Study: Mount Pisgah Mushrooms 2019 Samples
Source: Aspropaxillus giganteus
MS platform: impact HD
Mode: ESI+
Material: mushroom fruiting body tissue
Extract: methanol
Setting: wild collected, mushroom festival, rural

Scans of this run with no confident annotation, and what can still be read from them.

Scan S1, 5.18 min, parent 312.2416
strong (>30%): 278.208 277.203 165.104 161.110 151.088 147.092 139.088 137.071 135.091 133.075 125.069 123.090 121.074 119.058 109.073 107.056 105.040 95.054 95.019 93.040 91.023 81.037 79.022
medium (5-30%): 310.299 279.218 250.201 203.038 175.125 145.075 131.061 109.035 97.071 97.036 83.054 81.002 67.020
Losses from the precursor: H2O + NH3 to 277.203. Low-mass fragments fit 135.091 C8H11N2+, 133.075 C8H9N2+.

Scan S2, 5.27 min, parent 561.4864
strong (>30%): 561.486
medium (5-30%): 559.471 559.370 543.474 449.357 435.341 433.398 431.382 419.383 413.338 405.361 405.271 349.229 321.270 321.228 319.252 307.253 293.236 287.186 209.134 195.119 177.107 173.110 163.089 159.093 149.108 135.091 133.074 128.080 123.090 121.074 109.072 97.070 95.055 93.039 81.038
Losses from the precursor: H2O to 543.474. Low-mass fragments fit 149.108 C9H13N2+, 135.091 C8H11N2+.

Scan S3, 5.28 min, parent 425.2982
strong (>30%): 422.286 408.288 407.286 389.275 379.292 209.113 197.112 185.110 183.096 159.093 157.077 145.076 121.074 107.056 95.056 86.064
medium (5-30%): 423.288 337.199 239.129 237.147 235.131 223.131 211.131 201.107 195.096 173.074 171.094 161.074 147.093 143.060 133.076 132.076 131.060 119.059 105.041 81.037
Losses from the precursor: H2O to 407.286, 2 H2O to 389.275, CH2O2 to 379.292. Low-mass fragments fit 145.076 C9H9N2+, 143.060 C9H7N2+, 133.076 C8H9N2+, 131.060 C8H7N2+.

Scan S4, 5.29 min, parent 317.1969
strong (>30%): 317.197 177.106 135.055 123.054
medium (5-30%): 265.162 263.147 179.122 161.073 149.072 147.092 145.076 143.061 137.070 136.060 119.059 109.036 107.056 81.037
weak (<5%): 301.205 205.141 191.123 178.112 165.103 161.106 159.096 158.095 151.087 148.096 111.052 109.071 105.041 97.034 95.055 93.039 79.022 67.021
Low-mass fragments fit 147.092 C9H11N2+, 145.076 C9H9N2+, 143.061 C9H7N2+.

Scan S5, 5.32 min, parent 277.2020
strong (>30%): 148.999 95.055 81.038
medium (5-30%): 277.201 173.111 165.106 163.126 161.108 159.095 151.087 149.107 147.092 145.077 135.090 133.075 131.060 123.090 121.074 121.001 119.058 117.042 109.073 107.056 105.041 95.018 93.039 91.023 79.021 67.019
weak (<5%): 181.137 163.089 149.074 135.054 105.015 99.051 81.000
Low-mass fragments fit 149.107 C9H13N2+, 147.092 C9H11N2+, 131.060 C8H7N2+.

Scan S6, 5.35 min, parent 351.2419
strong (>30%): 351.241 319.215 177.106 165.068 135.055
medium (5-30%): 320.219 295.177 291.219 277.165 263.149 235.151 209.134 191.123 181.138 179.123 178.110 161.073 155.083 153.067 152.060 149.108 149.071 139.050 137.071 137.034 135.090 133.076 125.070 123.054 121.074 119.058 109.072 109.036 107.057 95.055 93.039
Losses from the precursor: CH4O to 319.215, C4H8 to 295.177. Low-mass fragments fit 139.050 C6H7N2O2+, 133.076 C8H9N2+.

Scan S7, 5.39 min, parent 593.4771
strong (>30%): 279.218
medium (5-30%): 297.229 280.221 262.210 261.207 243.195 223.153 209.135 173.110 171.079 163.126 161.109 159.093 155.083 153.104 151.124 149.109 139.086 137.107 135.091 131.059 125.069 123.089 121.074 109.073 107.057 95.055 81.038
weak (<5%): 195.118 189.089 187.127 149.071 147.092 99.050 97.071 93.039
Low-mass fragments fit 151.124 C9H15N2+, 137.107 C8H13N2+, 135.091 C8H11N2+, 131.059 C8H7N2+.

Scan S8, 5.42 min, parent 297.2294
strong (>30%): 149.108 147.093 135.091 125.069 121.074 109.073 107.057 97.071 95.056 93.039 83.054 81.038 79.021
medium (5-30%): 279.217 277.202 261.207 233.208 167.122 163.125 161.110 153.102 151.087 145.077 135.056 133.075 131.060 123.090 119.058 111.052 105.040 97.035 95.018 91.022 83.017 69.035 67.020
Losses from the precursor: 2 H2O to 261.207. Low-mass fragments fit 135.091 C8H11N2+.

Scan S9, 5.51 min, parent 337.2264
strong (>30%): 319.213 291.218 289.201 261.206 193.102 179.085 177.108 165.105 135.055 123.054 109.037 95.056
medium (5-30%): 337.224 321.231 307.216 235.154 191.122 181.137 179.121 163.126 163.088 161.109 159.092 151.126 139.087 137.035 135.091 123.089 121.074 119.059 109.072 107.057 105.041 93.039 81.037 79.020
Losses from the precursor: CH2O to 307.216. Low-mass fragments fit 139.087 C7H11N2O+, 135.091 C8H11N2+.

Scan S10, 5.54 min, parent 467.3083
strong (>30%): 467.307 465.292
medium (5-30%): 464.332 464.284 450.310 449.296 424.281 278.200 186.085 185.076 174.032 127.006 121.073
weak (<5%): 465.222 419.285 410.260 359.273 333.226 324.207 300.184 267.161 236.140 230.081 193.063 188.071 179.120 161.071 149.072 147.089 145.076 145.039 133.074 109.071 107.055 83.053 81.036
Losses from the precursor: H2O to 449.296. Low-mass fragments fit 145.076 C9H9N2+.

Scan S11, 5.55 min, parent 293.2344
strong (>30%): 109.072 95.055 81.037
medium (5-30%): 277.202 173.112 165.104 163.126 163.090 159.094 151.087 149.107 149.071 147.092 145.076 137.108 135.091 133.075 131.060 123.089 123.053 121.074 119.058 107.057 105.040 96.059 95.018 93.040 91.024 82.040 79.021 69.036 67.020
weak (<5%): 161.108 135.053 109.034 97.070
Low-mass fragments fit 149.107 C9H13N2+, 137.108 C8H13N2+, 135.091 C8H11N2+, 133.075 C8H9N2+.

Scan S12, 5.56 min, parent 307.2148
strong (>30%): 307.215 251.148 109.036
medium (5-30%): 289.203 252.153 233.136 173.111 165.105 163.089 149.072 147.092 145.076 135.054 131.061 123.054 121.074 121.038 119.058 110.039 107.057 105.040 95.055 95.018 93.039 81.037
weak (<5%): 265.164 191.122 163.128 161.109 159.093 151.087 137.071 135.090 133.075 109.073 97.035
Losses from the precursor: H2O to 289.203. Low-mass fragments fit 147.092 C9H11N2+, 145.076 C9H9N2+, 131.061 C8H7N2+.

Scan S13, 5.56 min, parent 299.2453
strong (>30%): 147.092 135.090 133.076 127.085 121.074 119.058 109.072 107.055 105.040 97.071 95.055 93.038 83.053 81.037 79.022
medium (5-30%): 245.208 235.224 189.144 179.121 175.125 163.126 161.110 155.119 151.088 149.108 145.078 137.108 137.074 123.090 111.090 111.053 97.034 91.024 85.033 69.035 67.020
No annotation.

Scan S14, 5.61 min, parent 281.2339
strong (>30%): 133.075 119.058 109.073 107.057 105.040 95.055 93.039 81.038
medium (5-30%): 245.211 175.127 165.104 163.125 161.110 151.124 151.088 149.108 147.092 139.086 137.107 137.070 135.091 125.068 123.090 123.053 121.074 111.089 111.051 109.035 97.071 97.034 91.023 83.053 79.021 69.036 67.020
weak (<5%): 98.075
Low-mass fragments fit 151.124 C9H15N2+, 137.107 C8H13N2+, 135.091 C8H11N2+.

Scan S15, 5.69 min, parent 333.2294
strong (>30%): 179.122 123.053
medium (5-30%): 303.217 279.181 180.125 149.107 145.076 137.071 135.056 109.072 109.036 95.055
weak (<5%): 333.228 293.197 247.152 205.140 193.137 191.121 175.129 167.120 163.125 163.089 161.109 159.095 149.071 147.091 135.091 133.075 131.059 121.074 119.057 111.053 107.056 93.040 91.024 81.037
Losses from the precursor: CH2O to 303.217. Low-mass fragments fit 149.107 C9H13N2+, 145.076 C9H9N2+.
